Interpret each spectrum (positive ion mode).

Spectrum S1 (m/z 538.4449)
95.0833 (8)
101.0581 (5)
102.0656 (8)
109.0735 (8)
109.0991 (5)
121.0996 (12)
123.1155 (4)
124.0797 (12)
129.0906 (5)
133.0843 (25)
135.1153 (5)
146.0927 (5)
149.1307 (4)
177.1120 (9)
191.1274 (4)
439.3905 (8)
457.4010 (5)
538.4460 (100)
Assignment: Formula: undetermined. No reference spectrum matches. tR 522 s.

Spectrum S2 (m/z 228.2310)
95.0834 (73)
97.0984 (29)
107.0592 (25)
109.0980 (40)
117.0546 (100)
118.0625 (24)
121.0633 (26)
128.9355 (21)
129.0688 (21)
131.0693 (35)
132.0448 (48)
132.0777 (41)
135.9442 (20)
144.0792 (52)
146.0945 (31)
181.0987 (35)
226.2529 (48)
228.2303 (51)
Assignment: Tentative composition C14H30NO+. The call may need more than this one scan. Much of the strong signal is not assigned to this ion. tR 534 s.

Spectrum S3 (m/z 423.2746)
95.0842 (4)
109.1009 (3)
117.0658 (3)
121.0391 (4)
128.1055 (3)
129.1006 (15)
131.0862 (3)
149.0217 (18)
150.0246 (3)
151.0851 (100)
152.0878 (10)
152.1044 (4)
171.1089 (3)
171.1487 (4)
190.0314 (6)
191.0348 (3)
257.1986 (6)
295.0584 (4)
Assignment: Tentative composition C25H35N4O2+. This ion alone may not settle the call. (p = 0.61). tR 492 s.
Fragment ions: 257.1986: C17H25N2+ | 171.1487: C9H19N2O+ | 151.0851: C8H11N2O+ | 129.1006: C6H13N2O+ | 95.0842: C7H11+

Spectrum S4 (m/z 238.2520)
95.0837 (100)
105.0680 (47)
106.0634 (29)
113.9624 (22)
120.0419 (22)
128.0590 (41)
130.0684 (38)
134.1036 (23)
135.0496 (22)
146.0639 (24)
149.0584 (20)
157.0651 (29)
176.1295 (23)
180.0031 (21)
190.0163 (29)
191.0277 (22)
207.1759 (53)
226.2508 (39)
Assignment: Tentative composition C16H32N+. Much of the strong signal is not assigned to this ion. tR 538 s.

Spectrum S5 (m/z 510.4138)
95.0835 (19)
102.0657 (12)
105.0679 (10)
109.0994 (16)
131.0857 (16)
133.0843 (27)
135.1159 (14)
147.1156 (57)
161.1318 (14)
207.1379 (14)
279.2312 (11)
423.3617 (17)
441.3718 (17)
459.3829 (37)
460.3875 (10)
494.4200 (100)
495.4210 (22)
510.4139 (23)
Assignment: Tentative composition C30H56NO5+. (p = 0.65). tR 495 s.
Fragment ions: 510.4139: precursor | 279.2312: C18H31O2+ | 207.1379: C13H19O2+ | 161.1318: C12H17+ | 147.1156: C11H15+ | 135.1159: C10H15+ | 131.0857: C10H11+ | 109.0994: C8H13+ | 105.0679: C8H9+ | 95.0835: C7H11+

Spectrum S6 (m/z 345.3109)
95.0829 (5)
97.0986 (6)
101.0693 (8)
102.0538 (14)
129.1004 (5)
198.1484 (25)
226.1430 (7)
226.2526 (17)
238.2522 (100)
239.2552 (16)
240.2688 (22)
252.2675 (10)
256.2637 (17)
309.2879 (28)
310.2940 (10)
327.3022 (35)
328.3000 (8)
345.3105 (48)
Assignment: C19H41N2O3+; most likely C19H40N2O3 as [M+H]+. No structure assigned. (p = 0.75). tR 512 s.
Fragment ions: 345.3105: precursor | 309.2879: C19H37N2O+ (loss of 2 H2O) | 256.2637: C16H34NO+ (loss of C3H7NO2) | 252.2675: C17H34N+ (loss of C2H7NO3) | 240.2688: C16H34N+ | 238.2522: C16H32N+ | 226.2526: C15H32N+ | 129.1004: C6H13N2O+ | 102.0538: C4H8NO2+ | 101.0693: C4H9N2O+ | 97.0986: C7H13+ | 95.0829: C7H11+

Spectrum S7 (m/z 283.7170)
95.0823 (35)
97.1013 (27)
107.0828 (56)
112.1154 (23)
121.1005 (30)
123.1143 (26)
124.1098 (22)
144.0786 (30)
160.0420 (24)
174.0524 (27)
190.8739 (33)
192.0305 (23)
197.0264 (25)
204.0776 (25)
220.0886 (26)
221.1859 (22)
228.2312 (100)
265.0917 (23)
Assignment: Formula: undetermined. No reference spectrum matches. tR 487 s.

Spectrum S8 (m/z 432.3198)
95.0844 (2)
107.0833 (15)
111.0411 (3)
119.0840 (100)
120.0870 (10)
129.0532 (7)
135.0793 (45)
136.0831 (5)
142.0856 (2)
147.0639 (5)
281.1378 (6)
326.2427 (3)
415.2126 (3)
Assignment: Tentative formulas, best first: C25H42N3O3+ (89% of fragment height). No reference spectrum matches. tR 533 s.

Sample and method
Source: Xenorhabdus
MS platform: impact
Preparation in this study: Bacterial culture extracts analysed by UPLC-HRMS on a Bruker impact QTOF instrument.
Title: Xenorhabdus Photorhabdus GoetheUni
Keywords: Xenorhabdus, Photorhabus
